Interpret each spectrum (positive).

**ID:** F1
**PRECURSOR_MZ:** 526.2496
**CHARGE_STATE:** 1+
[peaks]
81.0704(8) [C6H9+]
85.0290(5) [C4H5O2+]
95.0859(7) [C7H11+]
121.1013(78) [C9H13+]
123.1170(22) [C9H15+]
125.0598(5) [C7H9O2+]
139.1117(15) [C9H15O+]
145.0496(6) [C6H9O4+]
149.0960(13) [C10H13O+]
167.1066(100) [C10H15O2+]
185.1170(4)
311.1494(8)
329.1597(4)
//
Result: Tentatively CC(=CCOC1OC(CO)C(O)C(O)C1O)CCC=C(C)C(=O)OC1OC(CO)C(O)C(O)C1O or a related isomer (C22H36O13, [M+NH4]+). Observed at 213 s.
Structure candidates for C22H36O13 [M+NH4]+, most likely first: CC(=CCOC1OC(CO)C(O)C(O)C1O)CCC=C(C)C(=O)OC1OC(CO)C(O)C(O)C1O 20% | 6-O-Oleuropeoylsucrose, CC(C)(O)C1CC=C(C(=O)OCC2OC(OC3(CO)OC(CO)C(O)C3O)C(O)C(O)C2O)CC1 3% | not listed 77%

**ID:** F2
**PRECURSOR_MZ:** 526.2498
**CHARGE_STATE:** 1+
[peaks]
81.0704(9) [C6H9+]
85.0289(4) [C4H5O2+]
95.0860(8) [C7H11+]
107.0857(4)
121.1013(88) [C9H13+]
123.1170(27) [C9H15+]
125.0597(4) [C7H9O2+]
139.1116(14) [C9H15O+]
145.0492(5) [C6H9O4+]
149.0959(14) [C10H13O+]
167.1066(100) [C10H15O2+]
185.1176(5) [C10H17O3+]
311.1482(9)
//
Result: Tentatively CC(=CCOC1OC(CO)C(O)C(O)C1O)CCC=C(C)C(=O)OC1OC(CO)C(O)C(O)C1O or a related isomer (C22H36O13, [M+NH4]+). Observed at 214 s.
Structure candidates for C22H36O13 [M+NH4]+, most likely first: CC(=CCOC1OC(CO)C(O)C(O)C1O)CCC=C(C)C(=O)OC1OC(CO)C(O)C(O)C1O 20% | 6-O-Oleuropeoylsucrose, CC(C)(O)C1CC=C(C(=O)OCC2OC(OC3(CO)OC(CO)C(O)C3O)C(O)C(O)C2O)CC1 3% | not listed 77%

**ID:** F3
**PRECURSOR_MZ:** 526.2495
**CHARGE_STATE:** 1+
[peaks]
81.0704(6) [C6H9+]
85.0289(5) [C4H5O2+]
95.0860(5) [C7H11+]
121.1013(78) [C9H13+]
123.1170(22) [C9H15+]
125.0598(4)
127.0392(3)
139.1116(11) [C9H15O+]
145.0499(6) [C6H9O4+]
149.0961(13) [C10H13O+]
167.1065(100) [C10H15O2+]
185.1172(5) [C10H17O3+]
311.1480(9)
//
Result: Tentatively CC(=CCOC1OC(CO)C(O)C(O)C1O)CCC=C(C)C(=O)OC1OC(CO)C(O)C(O)C1O or a related isomer (C22H36O13, [M+NH4]+). Observed at 216 s.
Structure candidates for C22H36O13 [M+NH4]+, most likely first: CC(=CCOC1OC(CO)C(O)C(O)C1O)CCC=C(C)C(=O)OC1OC(CO)C(O)C(O)C1O 20% | 6-O-Oleuropeoylsucrose, CC(C)(O)C1CC=C(C(=O)OCC2OC(OC3(CO)OC(CO)C(O)C3O)C(O)C(O)C2O)CC1 3% | not listed 77%

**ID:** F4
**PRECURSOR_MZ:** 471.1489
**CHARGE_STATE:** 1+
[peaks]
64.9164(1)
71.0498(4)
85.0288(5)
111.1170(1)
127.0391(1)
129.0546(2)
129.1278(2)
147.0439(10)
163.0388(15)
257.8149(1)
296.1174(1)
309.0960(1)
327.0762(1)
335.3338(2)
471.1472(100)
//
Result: Mass differences fit C12H20O10 to 147.0439. Tentative formulas, best first: C21H27O12+ (77% of fragment height). Under C21H27O12+: fragment formulas: 309.0960 C15H17O7+, 163.0388 C9H7O3+, 147.0439 C9H7O2+, 129.1278 C8H17O+, 129.0546 C6H9O3+, 111.1170 C8H15+, 85.0288 C4H5O2+, 71.0498 C4H7O+. Observed at 218 s.

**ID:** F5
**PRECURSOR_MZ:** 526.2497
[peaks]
81.0704(5) [C6H9+]
85.0288(4) [C4H5O2+]
95.0859(4)
121.1013(67) [C9H13+]
123.1170(19) [C9H15+]
139.1117(8) [C9H15O+]
145.0496(5) [C6H9O4+]
149.0960(11) [C10H13O+]
167.1065(100) [C10H15O2+]
185.1169(7) [C10H17O3+]
311.1484(12)
329.1579(6)
//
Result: Tentatively CC(=CCOC1OC(CO)C(O)C(O)C1O)CCC=C(C)C(=O)OC1OC(CO)C(O)C(O)C1O or a related isomer (C22H36O13, [M+NH4]+). Observed at 219 s.
Structure candidates for C22H36O13 [M+NH4]+, most likely first: CC(=CCOC1OC(CO)C(O)C(O)C1O)CCC=C(C)C(=O)OC1OC(CO)C(O)C(O)C1O 20% | 6-O-Oleuropeoylsucrose, CC(C)(O)C1CC=C(C(=O)OCC2OC(OC3(CO)OC(CO)C(O)C3O)C(O)C(O)C2O)CC1 3% | not listed 77%

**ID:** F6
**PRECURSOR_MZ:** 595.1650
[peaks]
167.0700(31) [C9H11O3+]
181.0494(35) [C9H9O4+]
221.0802(21) [C12H13O4+]
233.0805(9) [C13H13O4+]
249.0749(17)
271.0596(26) [C15H11O5+]
325.0718(15) [C18H13O6+]
355.0807(11) [C19H15O7+]
379.0800(15)
387.1416(13)
403.0807(9)
403.1373(100)
409.0928(14)
415.1387(31) [C22H23O8+]
421.0910(10)
427.1019(18) [C22H19O9+]
433.1024(13)
439.1023(14)
457.1131(38) [C23H21O10+]
475.1182(10)
481.1107(11)
499.1234(9) [C25H23O11+ (C2H8O4 lost)]
511.1234(10) [C26H23O11+ (CH8O4 lost)]
523.1241(10) [C27H23O11+ (H8O4 lost)]
541.1323(12)
559.1459(10) [C27H27O13+ (2 H2O lost)]
565.1931(19)
577.1548(10) [C27H29O14+ (H2O lost)]
//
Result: The ion is C27H31O15+. Observed at 219 s.

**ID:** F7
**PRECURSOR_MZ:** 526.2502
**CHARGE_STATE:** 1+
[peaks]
81.0706(7) [C6H9+]
85.0288(5) [C4H5O2+]
95.0860(6) [C7H11+]
121.1013(86) [C9H13+]
123.1170(24) [C9H15+]
125.0599(6) [C7H9O2+]
139.1116(14) [C9H15O+]
145.0493(4)
149.0960(13) [C10H13O+]
167.1066(100) [C10H15O2+]
185.1171(5) [C10H17O3+]
311.1490(9)
//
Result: Tentatively CC(=CCOC1OC(CO)C(O)C(O)C1O)CCC=C(C)C(=O)OC1OC(CO)C(O)C(O)C1O or a related isomer (C22H36O13, [M+NH4]+). Observed at 220 s.
Structure candidates for C22H36O13 [M+NH4]+, most likely first: CC(=CCOC1OC(CO)C(O)C(O)C1O)CCC=C(C)C(=O)OC1OC(CO)C(O)C(O)C1O 20% | 6-O-Oleuropeoylsucrose, CC(C)(O)C1CC=C(C(=O)OCC2OC(OC3(CO)OC(CO)C(O)C3O)C(O)C(O)C2O)CC1 3% | not listed 77%

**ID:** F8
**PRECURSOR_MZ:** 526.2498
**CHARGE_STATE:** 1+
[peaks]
81.0703(5) [C6H9+]
85.0289(5) [C4H5O2+]
93.0702(4) [C7H9+]
95.0859(5) [C7H11+]
121.1013(80) [C9H13+]
123.1169(21) [C9H15+]
125.0597(4) [C7H9O2+]
127.0390(3)
139.1116(11) [C9H15O+]
145.0494(7) [C6H9O4+]
149.0962(14) [C10H13O+]
167.1065(100) [C10H15O2+]
185.1170(4) [C10H17O3+]
311.1485(9)
329.1573(3)
//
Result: Tentatively CC(=CCOC1OC(CO)C(O)C(O)C1O)CCC=C(C)C(=O)OC1OC(CO)C(O)C(O)C1O or a related isomer (C22H36O13, [M+NH4]+). Observed at 221 s.
Structure candidates for C22H36O13 [M+NH4]+, most likely first: CC(=CCOC1OC(CO)C(O)C(O)C1O)CCC=C(C)C(=O)OC1OC(CO)C(O)C(O)C1O 20% | 6-O-Oleuropeoylsucrose, CC(C)(O)C1CC=C(C(=O)OCC2OC(OC3(CO)OC(CO)C(O)C3O)C(O)C(O)C2O)CC1 3% | not listed 77%

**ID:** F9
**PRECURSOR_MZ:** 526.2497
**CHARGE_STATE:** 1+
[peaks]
81.0703(7) [C6H9+]
85.0288(5) [C4H5O2+]
95.0859(6) [C7H11+]
107.0853(4)
121.1013(87) [C9H13+]
123.1169(24) [C9H15+]
127.0390(3)
139.1118(13) [C9H15O+]
145.0494(5) [C6H9O4+]
149.0959(13) [C10H13O+]
167.1065(100) [C10H15O2+]
185.1173(5) [C10H17O3+]
311.1493(9)
329.1580(3)
//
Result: Tentatively CC(=CCOC1OC(CO)C(O)C(O)C1O)CCC=C(C)C(=O)OC1OC(CO)C(O)C(O)C1O or a related isomer (C22H36O13, [M+NH4]+). Observed at 222 s.
Structure candidates for C22H36O13 [M+NH4]+, most likely first: CC(=CCOC1OC(CO)C(O)C(O)C1O)CCC=C(C)C(=O)OC1OC(CO)C(O)C(O)C1O 20% | 6-O-Oleuropeoylsucrose, CC(C)(O)C1CC=C(C(=O)OCC2OC(OC3(CO)OC(CO)C(O)C3O)C(O)C(O)C2O)CC1 3% | not listed 77%

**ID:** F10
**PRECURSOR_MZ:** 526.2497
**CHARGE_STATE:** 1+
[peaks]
81.0704(7) [C6H9+]
85.0289(5) [C4H5O2+]
95.0860(6) [C7H11+]
121.1013(80) [C9H13+]
123.1169(22) [C9H15+]
127.0391(4)
139.1117(10) [C9H15O+]
145.0496(6) [C6H9O4+]
149.0961(16) [C10H13O+]
167.1065(100) [C10H15O2+]
185.1171(6) [C10H17O3+]
311.1490(12)
329.1572(5)
335.3412(3)
//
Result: Tentatively CC(=CCOC1OC(CO)C(O)C(O)C1O)CCC=C(C)C(=O)OC1OC(CO)C(O)C(O)C1O or a related isomer (C22H36O13, [M+NH4]+). Observed at 224 s.
Structure candidates for C22H36O13 [M+NH4]+, most likely first: CC(=CCOC1OC(CO)C(O)C(O)C1O)CCC=C(C)C(=O)OC1OC(CO)C(O)C(O)C1O 20% | 6-O-Oleuropeoylsucrose, CC(C)(O)C1CC=C(C(=O)OCC2OC(OC3(CO)OC(CO)C(O)C3O)C(O)C(O)C2O)CC1 3% | not listed 77%

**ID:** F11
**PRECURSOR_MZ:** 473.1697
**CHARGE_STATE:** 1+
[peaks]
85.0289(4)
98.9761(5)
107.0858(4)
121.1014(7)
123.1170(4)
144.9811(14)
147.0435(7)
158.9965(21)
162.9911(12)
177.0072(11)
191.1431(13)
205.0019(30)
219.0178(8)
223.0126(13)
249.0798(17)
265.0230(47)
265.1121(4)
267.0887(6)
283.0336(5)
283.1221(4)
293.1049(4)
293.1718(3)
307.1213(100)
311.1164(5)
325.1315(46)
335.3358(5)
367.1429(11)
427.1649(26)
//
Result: Mass differences fit CH2O2 to 427.1649. Small ions: 121.1014 C9H13+. Tentative formulas, best first: C19H29N4O8S+ (93% of fragment height). Observed at 228 s.

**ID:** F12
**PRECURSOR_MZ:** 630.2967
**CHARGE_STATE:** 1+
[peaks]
93.0703(13) [C7H9+]
107.0860(12) [C8H11+]
119.0854(4) [C9H11+]
121.1014(100) [C9H13+]
123.1169(5) [C9H15+]
127.0390(5)
139.1118(6) [C9H15O+]
149.0962(42) [C10H13O+]
167.1066(52) [C10H15O2+]
271.1527(4)
283.1556(5) [C15H23O5+]
293.1391(13) [C16H21O5+]
311.1484(61) [C16H23O6+]
329.1581(4)
//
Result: Best ion formula, uncertain: C26H48NO16+. Observed at 228 s.

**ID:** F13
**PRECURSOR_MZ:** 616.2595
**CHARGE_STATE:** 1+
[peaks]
85.0288(5) [C4H5O2+]
152.0567(13)
167.0701(75) [C9H11O3+]
173.0593(23) [C11H9O2+]
181.0856(6) [C10H13O3+]
187.0748(6) [C12H11O2+]
205.0858(100) [C12H13O3+]
209.0807(7) [C11H13O4+]
217.0856(33) [C13H13O3+]
219.1012(12) [C13H15O3+]
229.0853(7) [C14H13O3+]
231.1004(6)
235.0958(30) [C13H15O4+]
247.0966(17) [C14H15O4+]
265.1071(23) [C14H17O5+]
307.0975(6) [C19H15O4+]
323.1270(9) [C20H19O4+]
330.1093(65) [C18H18O6+•]
331.1182(10) [C18H19O6+]
339.1205(10)
343.1191(5)
351.1221(19)
368.1237(7)
369.1339(8)
371.1495(11)
383.1487(100)
385.1629(8)
401.1593(55)
//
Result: Likely formula C28H38O14 ([M+NH4]+, ion C28H42NO14+). Class: Lignan glycosides. Observed at 228 s.

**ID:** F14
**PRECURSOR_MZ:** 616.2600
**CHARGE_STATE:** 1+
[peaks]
85.0291(6) [C4H5O2+]
107.0497(7) [C7H7O+]
127.0388(6)
152.0565(12) [C4H10NO5+]
155.0702(6) [C8H11O3+]
167.0703(88) [C9H11O3+]
173.0595(24) [C11H9O2+]
181.0852(8)
187.0756(9) [C12H11O2+]
205.0859(92) [C12H13O3+]
209.0811(6) [C11H13O4+]
217.0862(40) [C13H13O3+]
219.1019(13) [C13H15O3+]
231.1014(11) [C14H15O3+]
235.0956(22)
247.0966(21) [C14H15O4+]
265.1073(22) [C14H17O5+]
307.0970(6) [C19H15O4+]
319.0966(9) [C20H15O4+]
323.1266(11)
330.1096(53) [C18H18O6+•]
331.1174(10) [C18H19O6+]
339.1215(11)
351.1218(20)
371.1470(11)
383.1481(100)
385.1630(16)
401.1600(63)
//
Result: Likely formula C28H38O14 ([M+NH4]+, ion C28H42NO14+). Class: Lignan glycosides. Observed at 229 s.

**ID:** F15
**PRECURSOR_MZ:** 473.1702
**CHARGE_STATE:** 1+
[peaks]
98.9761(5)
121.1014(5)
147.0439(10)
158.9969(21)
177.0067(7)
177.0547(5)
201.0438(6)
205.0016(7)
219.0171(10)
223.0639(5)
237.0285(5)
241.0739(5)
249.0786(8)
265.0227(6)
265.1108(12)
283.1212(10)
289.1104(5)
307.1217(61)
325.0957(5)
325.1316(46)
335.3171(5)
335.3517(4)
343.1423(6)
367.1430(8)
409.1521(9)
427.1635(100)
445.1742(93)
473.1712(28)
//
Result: Likely metal adduct ion. Observed at 230 s.

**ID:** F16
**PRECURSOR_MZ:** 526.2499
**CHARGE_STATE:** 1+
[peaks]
81.0704(7) [C6H9+]
85.0290(5) [C4H5O2+]
93.0703(4) [C7H9+]
95.0859(6) [C7H11+]
107.0857(3)
121.1013(85) [C9H13+]
123.1169(22) [C9H15+]
125.0599(4) [C7H9O2+]
127.0390(3)
139.1116(14) [C9H15O+]
145.0494(5) [C6H9O4+]
149.0960(14) [C10H13O+]
167.1065(100) [C10H15O2+]
185.1172(4) [C10H17O3+]
311.1485(8)
//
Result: Tentatively CC(=CCOC1OC(CO)C(O)C(O)C1O)CCC=C(C)C(=O)OC1OC(CO)C(O)C(O)C1O or a related isomer (C22H36O13, [M+NH4]+). Observed at 231 s.
Structure candidates for C22H36O13 [M+NH4]+, most likely first: CC(=CCOC1OC(CO)C(O)C(O)C1O)CCC=C(C)C(=O)OC1OC(CO)C(O)C(O)C1O 20% | 6-O-Oleuropeoylsucrose, CC(C)(O)C1CC=C(C(=O)OCC2OC(OC3(CO)OC(CO)C(O)C3O)C(O)C(O)C2O)CC1 3% | not listed 77%

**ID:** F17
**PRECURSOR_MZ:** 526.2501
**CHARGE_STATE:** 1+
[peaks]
81.0704(7) [C6H9+]
85.0290(5) [C4H5O2+]
95.0859(6) [C7H11+]
107.0857(3)
121.1013(86) [C9H13+]
123.1169(27) [C9H15+]
125.0598(4)
139.1118(13) [C9H15O+]
145.0498(6) [C6H9O4+]
149.0961(14) [C10H13O+]
167.1066(100) [C10H15O2+]
185.1168(4) [C10H17O3+]
293.1369(3)
311.1483(8)
329.1586(4)
//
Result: Tentatively CC(=CCOC1OC(CO)C(O)C(O)C1O)CCC=C(C)C(=O)OC1OC(CO)C(O)C(O)C1O or a related isomer (C22H36O13, [M+NH4]+). Observed at 233 s.
Structure candidates for C22H36O13 [M+NH4]+, most likely first: CC(=CCOC1OC(CO)C(O)C(O)C1O)CCC=C(C)C(=O)OC1OC(CO)C(O)C(O)C1O 20% | 6-O-Oleuropeoylsucrose, CC(C)(O)C1CC=C(C(=O)OCC2OC(OC3(CO)OC(CO)C(O)C3O)C(O)C(O)C2O)CC1 3% | not listed 77%

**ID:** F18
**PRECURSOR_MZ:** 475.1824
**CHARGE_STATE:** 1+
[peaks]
147.0440(100) [C9H7O2+]
165.0544(5) [C9H9O3+]
177.0545(4)
291.0860(3)
309.0990(6) [C15H17O7+]
429.1787(16) [C20H29O10+ (CH2O2 lost)]
//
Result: Best ion formula, uncertain: C21H31O12+. Observed at 233 s.

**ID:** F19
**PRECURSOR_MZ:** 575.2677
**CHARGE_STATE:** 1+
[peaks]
203.0524(6) [C6H12NaO6+]
335.3177(1)
339.1413(24) [C15H24NaO7+]
395.2039(28) [C19H32NaO7+]
397.2209(1)
413.1582(1)
575.2707(100) [precursor]
//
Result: Best ion formula, uncertain: C25H44NaO13+. Another ion of the same compound would help confirm this. Observed at 234 s.

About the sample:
Source: Teucrium scorodonia
Instrument: Orbitrap Fusion
Material: leaf
Setting: botanical garden, adult live plants
Study: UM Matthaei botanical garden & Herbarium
Tags: Plant peptides
